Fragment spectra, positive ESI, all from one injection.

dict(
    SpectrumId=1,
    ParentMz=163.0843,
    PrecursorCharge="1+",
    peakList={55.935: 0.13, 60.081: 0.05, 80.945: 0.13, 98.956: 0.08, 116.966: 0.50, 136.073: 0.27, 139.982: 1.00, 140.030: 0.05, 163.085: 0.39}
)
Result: Reads as inorganic or metal-containing ion. Elutes at 67 s.

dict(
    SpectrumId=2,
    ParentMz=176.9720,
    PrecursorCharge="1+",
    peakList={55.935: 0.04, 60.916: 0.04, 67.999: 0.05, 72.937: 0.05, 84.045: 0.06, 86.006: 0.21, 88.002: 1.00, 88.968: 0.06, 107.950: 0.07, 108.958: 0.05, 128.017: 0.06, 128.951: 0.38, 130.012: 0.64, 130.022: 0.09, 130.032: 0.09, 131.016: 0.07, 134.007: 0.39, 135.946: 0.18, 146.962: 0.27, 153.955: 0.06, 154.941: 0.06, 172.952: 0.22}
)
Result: Reads as iron adduct ion (FeC3H7NO4+). Elutes at 68 s.

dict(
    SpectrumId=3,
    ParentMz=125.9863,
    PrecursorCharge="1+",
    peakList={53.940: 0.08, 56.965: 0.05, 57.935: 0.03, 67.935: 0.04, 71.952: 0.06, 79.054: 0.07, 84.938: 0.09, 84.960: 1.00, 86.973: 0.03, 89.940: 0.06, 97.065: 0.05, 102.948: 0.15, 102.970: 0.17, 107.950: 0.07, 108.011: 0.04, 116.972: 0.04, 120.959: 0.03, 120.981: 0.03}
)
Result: Reads as inorganic or metal-containing ion. Elutes at 69 s.

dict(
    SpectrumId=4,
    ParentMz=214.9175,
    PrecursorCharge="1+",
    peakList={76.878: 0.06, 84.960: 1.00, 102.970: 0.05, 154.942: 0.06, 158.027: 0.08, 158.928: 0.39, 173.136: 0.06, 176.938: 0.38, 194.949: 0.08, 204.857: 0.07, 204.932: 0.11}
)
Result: Reads as inorganic or metal-containing ion. Elutes at 70 s.

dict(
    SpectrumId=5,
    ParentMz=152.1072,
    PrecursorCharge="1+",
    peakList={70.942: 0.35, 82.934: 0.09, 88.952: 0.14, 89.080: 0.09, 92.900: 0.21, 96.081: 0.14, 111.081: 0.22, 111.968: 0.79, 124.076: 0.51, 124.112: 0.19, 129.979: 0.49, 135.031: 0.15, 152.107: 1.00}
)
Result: Tentative composition C9H14NO+. This scan alone may not settle the call. Elutes at 70 s.

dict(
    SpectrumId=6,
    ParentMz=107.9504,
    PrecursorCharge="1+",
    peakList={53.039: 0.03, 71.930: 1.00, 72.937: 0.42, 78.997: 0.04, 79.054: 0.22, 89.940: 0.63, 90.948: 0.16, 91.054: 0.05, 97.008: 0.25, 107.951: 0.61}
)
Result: Reads as inorganic or metal-containing ion. Elutes at 72 s.

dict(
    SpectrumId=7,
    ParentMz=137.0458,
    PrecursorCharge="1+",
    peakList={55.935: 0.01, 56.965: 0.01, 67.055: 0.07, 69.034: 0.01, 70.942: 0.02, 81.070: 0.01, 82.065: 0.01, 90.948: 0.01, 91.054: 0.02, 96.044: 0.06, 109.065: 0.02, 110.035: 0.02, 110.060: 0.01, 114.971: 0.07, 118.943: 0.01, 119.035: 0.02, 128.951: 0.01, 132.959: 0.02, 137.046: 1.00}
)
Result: Tentative composition C5H5N4O+. Elutes at 78 s.

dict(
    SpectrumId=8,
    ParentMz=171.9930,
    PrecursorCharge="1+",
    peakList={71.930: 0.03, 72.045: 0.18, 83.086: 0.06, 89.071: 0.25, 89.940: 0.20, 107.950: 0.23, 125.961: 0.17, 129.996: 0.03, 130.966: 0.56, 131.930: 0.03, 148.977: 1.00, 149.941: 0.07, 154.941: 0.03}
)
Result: Reads as inorganic or metal-containing ion. Elutes at 79 s.

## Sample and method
Organism or sample type: Mus musculus
Mass spectrometer: Q Exactive
Preparation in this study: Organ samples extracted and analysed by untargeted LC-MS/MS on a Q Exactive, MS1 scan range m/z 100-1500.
Sample: sex: female; material: brain
Title: ABX 3D Mouse Plates 22-28
Keywords: 3DMouse
